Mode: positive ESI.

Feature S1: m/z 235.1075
[120.0808]=1000 [C8H10N+]
[207.1132]=263 [C11H15N2O2+]
[60.0449]=237 [C2H6NO+]
[162.0907]=160 [C10H12NO+]
[235.1070]=154 [precursor]
[196.9321]=134
[57.0704]=129 [C4H9+]
[87.0556]=119 [C3H7N2O+]
[179.1072]=112 [C11H15O2+]
[160.0744]=86
[222.9496]=60
[173.1584]=56
[96.9346]=53
[144.0806]=50 [C10H10N+]
[91.0546]=46 [C7H7+]
[70.0584]=44
[57.9224]=43
Call: Tentatively CYCLO(-PHE-SER), O=C1NC(Cc2ccccc2)C(=O)NC1CO or a related isomer (C12H14N2O3, [M+H]+). RT 2.8 min.
Possible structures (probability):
  CYCLO(-PHE-SER), O=C1NC(Cc2ccccc2)C(=O)NC1CO as [M+H]+ (59%)
  Ser-phe, NC(CO)C(=O)NC(Cc1ccccc1)C(=O)O as [M+H-H2O]+ (6%)
  something else (35%)

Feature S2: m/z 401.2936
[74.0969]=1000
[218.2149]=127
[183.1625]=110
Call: Fragments with one fitting formula: 74.0969 C4H12N+. Formula candidates: C28H37N2+ 0.10. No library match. RT 6.7 min.

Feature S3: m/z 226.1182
[209.0918]=1000 [C10H13N2O3+]
[70.0656]=750 [C4H8N+]
[181.0967]=487 [C9H13N2O2+]
[84.0448]=165 [C4H6NO+]
Call: Likely formula C10H15N3O3 ([M+H]+, ion C10H16N3O3+). Class: Carboxylic acids and derivatives. RT 1.4 min.
Possible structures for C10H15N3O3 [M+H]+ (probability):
  NC(=O)CCC1NC(=O)C2CCCN2C1=O (in silico) (20%)
  NC(=O)C1CCC(=O)N2CCCC2C(=O)N1 (4%)
  NC(=O)C1CCCN1C(=O)C1CCC(=O)N1 (3%)
  something else (73%)

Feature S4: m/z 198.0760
[198.0760]=1000 [precursor]
[70.0657]=358 [C4H8N+ pyrrolinium (proline/pyrrolidine immonium)]
[170.0808]=224 [C8H12NO3+]
[124.0758]=181 [C7H10NO+]
[114.0553]=123 [C5H8NO2+ (piece *N1CCCC1C(=O)O)]
[152.0707]=89 [C8H10NO2+]
[116.0709]=85 [C5H10NO2+ (piece *N1CCCC1C(=O)O)]
[55.0185]=42 [C3H3O+]
[142.1590]=26
[55.9347]=15
[101.0238]=15 [C4H5O3+ (piece *C(=O)CCC(=O)O)]
Call: [M+H-H2O]+ of C9H13NO5, probably Succinyl-L-proline, O=C(O)CCC(=O)N1CCCC1C(=O)O. Class: Carboxylic acids and derivatives. RT 2.1 min.
Possible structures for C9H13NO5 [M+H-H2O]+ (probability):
  Succinyl-L-proline, O=C(O)CCC(=O)N1CCCC1C(=O)O (80%)
  something else (20%)

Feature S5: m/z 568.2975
[70.0656]=1000 [C4H8N+]
[169.1334]=463 [C9H17N2O+]
[132.0549]=206 [C7H6N3+]
[74.0969]=176 [C4H12N+]
[197.1283]=123 [C10H17N2O2+]
[84.0451]=73 [C4H6NO+]
[176.1188]=61 [C10H14N3+]
[174.0426]=60
Call: The ion is C26H42N5O9+. A better scan would help confirm this. RT 5.6 min.

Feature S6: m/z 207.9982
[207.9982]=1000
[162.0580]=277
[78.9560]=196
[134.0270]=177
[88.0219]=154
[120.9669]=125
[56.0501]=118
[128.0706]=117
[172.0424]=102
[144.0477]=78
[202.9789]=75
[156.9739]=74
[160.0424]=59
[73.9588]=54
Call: The ion is C5H8KNNaO4+. This ion alone may not settle the call. RT 0.9 min.

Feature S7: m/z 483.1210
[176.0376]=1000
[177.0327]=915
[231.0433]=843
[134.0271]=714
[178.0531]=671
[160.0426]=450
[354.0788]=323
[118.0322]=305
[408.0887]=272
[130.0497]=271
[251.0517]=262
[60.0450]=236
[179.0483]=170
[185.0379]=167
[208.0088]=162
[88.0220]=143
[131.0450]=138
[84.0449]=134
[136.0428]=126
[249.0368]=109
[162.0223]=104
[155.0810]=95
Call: Mass differences fit C2H5NO2 to 408.0887, C5H7NO3 to 354.0788. Fragments with one fitting formula: 130.0497 C5H8NO3+. Formula candidates: C16H27N4O9S2+ 0.38. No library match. RT 1.7 min.

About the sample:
Sample origin: Escherichia coli
Acquired on: Q Exactive HF
Preparation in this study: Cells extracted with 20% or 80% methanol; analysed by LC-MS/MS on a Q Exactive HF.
This injection: extract: 80% methanol; genotype: wild type; strain: BW25113
Data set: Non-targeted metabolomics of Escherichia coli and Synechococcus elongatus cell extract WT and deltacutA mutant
Tags: CutA, PII-like
MassIVE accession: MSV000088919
